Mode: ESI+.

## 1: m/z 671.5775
671.577:899 precursor; 369.352:999 C27H45+; 367.336:179 C27H43+; 303.232:117 C20H31O2+; 243.210:28; 175.148:21; 161.132:38; 147.116:35; 135.116:23
Best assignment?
Probably CE 20:5, C47H74O2, as [M+H]+. tR 548 s.

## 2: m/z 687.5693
687.569:999 precursor; 671.577:340; 652.611:10; 392.287:21; 391.284:16; 369.353:356 C27H45+; 367.337:19 C27H43+; 319.223:34 C18H32NaO3+; 303.232:25 C20H31O2+; 301.214:20; 243.210:11; 175.148:10; 161.133:15 C12H17+; 147.116:11
Which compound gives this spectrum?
Best ion formula, uncertain: C45H76NaO3+. The call may need more than this one scan. tR 548 s.

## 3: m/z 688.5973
686.394:24; 671.577:715 C47H75O2+ loss of NH3; 652.604:44; 392.286:70; 391.285:46; 369.352:999 C27H45+; 367.337:34; 320.228:28; 319.223:220; 303.231:56 C20H31O2+; 301.213:126; 161.132:29; 149.023:25; 147.117:26
What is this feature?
Tentatively the lipid CE 20:5 (C47H74O2, [M+NH4]+). tR 548 s.

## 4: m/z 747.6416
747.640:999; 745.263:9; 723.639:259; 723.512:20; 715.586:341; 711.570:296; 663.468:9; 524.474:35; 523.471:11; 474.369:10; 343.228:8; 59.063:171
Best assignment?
Best ion formula, uncertain: C49H83N2O3+. This ion alone may not settle the call. tR 549 s.

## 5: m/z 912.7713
912.764:999 precursor; 895.742:260 C57H99O7+ loss of NH3; 877.731:481 C57H97O6+ loss of H2O + NH3; 786.650:482; 747.639:220 C46H85NO6+•; 621.487:78; 615.499:133 C39H67O5+; 613.482:97 C39H65O5+; 601.517:102 C39H69O4+; 599.504:93 C39H67O4+; 597.483:61 C39H65O4+; 577.518:114 C37H69O4+; 575.505:208 C37H67O4+; 489.392:60 C31H53O4+
Annotation?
The ion is C57H102NO7+. Class: Glycerolipids. tR 549 s.

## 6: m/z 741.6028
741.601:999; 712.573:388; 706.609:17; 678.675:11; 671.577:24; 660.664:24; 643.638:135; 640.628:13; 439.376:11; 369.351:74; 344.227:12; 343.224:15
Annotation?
Best ion formula, uncertain: C45H82NaO6+. A better scan would help confirm this. tR 553 s.

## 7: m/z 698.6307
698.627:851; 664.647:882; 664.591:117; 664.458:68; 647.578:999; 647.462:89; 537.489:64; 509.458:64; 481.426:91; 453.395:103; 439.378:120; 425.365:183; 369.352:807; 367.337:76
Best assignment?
Best ion formula, uncertain: C42H84NO6+. tR 556 s.

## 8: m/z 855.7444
855.745:999 precursor; 837.733:40 C55H97O5+ loss of H2O; 752.686:101; 752.568:16; 698.621:100 C46H82O4+•; 664.638:71; 647.574:70; 599.504:112 C39H67O4+; 577.519:63 C37H69O4+; 573.482:46; 439.380:16 C27H51O4+; 425.364:19 C26H49O4+; 369.353:30 C27H45+; 261.221:27 C18H29O+
Best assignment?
C55H99O6+; most likely C55H98O6 as [M+H]+. No structure assigned. tR 556 s.

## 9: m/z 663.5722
663.570:272 precursor; 369.352:999 C27H45+; 295.227:334 C18H31O3+; 277.216:139 C18H29O2+; 243.209:21; 179.142:26; 161.132:33; 147.116:29; 135.117:22
Which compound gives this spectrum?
C45H75O3+; most likely C45H74O3 as [M+H]+. No structure assigned. Class: Steroids and steroid derivatives. tR 563 s.
Possible structures for C45H74O3 [M+H]+ (probability): CCCCCc1oc(CCCCCCC(=O)OC2CCC3(C)C(=CCC4C3CCC3(C)C(C(C)CCCC(C)C)CCC43)C2)c(C)c1C: 0.14; other: 0.86

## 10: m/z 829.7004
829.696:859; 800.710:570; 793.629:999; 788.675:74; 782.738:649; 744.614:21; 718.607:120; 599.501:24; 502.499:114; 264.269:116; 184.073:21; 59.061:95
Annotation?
Best ion formula, uncertain: C51H93N2O6+. This ion alone may not settle the call. Some main peaks are unassigned, so the spectrum may be mixed. tR 564 s.

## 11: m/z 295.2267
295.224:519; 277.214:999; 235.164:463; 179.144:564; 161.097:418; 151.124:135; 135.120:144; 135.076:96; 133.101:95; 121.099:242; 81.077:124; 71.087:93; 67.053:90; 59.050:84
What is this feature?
By mass alone: 133.101 C10H13+, 71.087 C5H11+, 59.050 C3H7O+. tR 565 s.

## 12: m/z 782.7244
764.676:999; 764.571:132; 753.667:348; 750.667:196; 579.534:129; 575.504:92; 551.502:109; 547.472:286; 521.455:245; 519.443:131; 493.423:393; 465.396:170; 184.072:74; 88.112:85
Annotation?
Best ion formula, uncertain: C48H96NO6+. Some main peaks are unassigned, so the spectrum may be mixed. tR 567 s.

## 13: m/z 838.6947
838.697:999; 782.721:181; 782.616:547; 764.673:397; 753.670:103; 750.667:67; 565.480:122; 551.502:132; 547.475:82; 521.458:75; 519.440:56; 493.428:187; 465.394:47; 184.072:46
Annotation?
Best ion formula, uncertain: C53H92NO6+. tR 567 s.

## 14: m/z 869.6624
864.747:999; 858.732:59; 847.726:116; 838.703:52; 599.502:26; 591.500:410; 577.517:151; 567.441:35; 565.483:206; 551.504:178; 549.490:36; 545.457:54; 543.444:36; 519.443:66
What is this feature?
Best ion formula, uncertain: C55H90NaO6+. This ion alone may not settle the call. tR 567 s.

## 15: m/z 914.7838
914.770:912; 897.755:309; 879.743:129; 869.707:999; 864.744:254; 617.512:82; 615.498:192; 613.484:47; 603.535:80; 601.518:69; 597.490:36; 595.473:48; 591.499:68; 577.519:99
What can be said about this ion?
Best ion formula, uncertain: C57H104NO7+. The call may need more than this one scan. tR 567 s.

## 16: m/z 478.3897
478.391:207 precursor; 429.372:119; 429.241:31; 380.277:40; 366.264:92 C21H36NO4+ loss of C8H16; 165.091:39; 88.113:999 C5H14N+
Which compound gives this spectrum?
Best ion formula, uncertain: C29H52NO4+. Class: Steroids and steroid derivatives. tR 569 s.

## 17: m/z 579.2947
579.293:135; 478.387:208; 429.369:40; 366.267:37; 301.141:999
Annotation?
Best ion formula, uncertain: C32H44NaO8+. tR 569 s.

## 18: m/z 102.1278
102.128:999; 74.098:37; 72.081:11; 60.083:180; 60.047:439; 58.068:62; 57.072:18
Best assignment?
Best ion formula, uncertain: C6H16N+. May be an in-source fragment. tR 571 s.

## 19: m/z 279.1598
279.160:138 precursor; 205.086:169 C12H13O3+ loss of C4H10O; 149.822:50; 149.023:999 C8H5O3+ loss of C8H18O; 121.029:136 C7H5O2+ loss of C9H18O2; 65.040:20; 57.072:26
Best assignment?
Likely Dibutyl phthalate, CCCCOC(=O)c1ccccc1C(=O)OCCCC or a close isomer (C16H22O4, [M+H]+). Class: Benzene and substituted derivatives. tR 571 s.
Possible structures for C16H22O4 [M+H]+ (probability): Dibutyl phthalate, CCCCOC(=O)c1ccccc1C(=O)OCCCC: 0.75; Diisobutyl phthalate, CC(C)COC(=O)c1ccccc1C(=O)OCC(C)C: 0.07; other: 0.18

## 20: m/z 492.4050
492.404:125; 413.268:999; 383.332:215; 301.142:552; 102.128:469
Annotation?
Best ion formula, uncertain: C30H54NO4+. A better scan would help confirm this. Some main peaks are unassigned, so the spectrum may be mixed. tR 572 s.

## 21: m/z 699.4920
699.492:864 precursor; 664.634:50; 601.514:131 C37H70NaO4+ loss of H3PO4; 579.535:113 C35H72NaO4+ loss of C2HO4P; 492.412:215; 475.307:22; 426.417:23; 413.323:20; 413.266:999 C19H42O7P+; 396.268:21; 383.333:232 C27H43O+; 301.141:392
Which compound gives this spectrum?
C37H73NaO8P+; most likely C37H73O8P as [M+Na]+. No structure assigned. Class: Glycerophospholipids. A better scan would help confirm this. tR 572 s.

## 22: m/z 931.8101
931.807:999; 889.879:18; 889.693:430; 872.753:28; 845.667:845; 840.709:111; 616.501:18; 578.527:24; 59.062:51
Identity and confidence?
Best ion formula, uncertain: C57H107N2O7+. This ion alone may not settle the call. Some main peaks are unassigned, so the spectrum may be mixed. tR 573 s.

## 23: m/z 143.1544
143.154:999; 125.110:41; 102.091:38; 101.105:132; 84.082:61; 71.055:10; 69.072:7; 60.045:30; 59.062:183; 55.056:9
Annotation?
Best ion formula, uncertain: C8H19N2+. This ion alone may not settle the call. tR 573 s.

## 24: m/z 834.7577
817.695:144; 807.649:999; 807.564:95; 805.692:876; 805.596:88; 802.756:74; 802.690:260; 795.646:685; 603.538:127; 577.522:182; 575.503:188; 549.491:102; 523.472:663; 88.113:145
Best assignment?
Best ion formula, uncertain: C52H100NO6+. Some main peaks are unassigned, so the spectrum may be mixed. tR 574 s.

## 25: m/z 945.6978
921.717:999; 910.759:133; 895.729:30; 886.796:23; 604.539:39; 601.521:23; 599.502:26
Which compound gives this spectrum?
Best ion formula, uncertain: C61H94NaO6+. This ion alone may not settle the call. Some main peaks are unassigned, so the spectrum may be mixed. tR 575 s.

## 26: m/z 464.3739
405.374:23; 199.046:33; 88.117:22; 88.110:84; 74.097:999 C4H12N+
What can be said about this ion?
Best ion formula, uncertain: C28H50NO4+. tR 576 s.

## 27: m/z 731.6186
731.614:497 precursor; 726.659:999; 682.621:131; 665.588:76; 551.501:134; 537.492:169; 523.471:53; 509.458:140 C32H61O4+; 481.425:132; 467.409:232; 453.391:500; 439.378:111; 425.365:50 C26H49O4+; 369.351:486
Which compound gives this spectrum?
The ion is C44H84NaO6+. Class: Glycerolipids. tR 576 s.

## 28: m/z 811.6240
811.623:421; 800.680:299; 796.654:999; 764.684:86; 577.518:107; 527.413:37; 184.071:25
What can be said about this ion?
Best ion formula, uncertain: C49H88KO6+. This ion alone may not settle the call. Some main peaks are unassigned, so the spectrum may be mixed. tR 577 s.

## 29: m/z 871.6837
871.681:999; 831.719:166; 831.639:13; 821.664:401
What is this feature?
Best ion formula, uncertain: C55H92NaO6+. tR 577 s.

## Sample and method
Run details: method: QTOF positive mode; run type: pooled QC
Data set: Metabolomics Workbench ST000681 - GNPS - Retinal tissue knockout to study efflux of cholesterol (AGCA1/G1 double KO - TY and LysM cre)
Tags: Metabolomics Workbench, ST000681, MS analysis
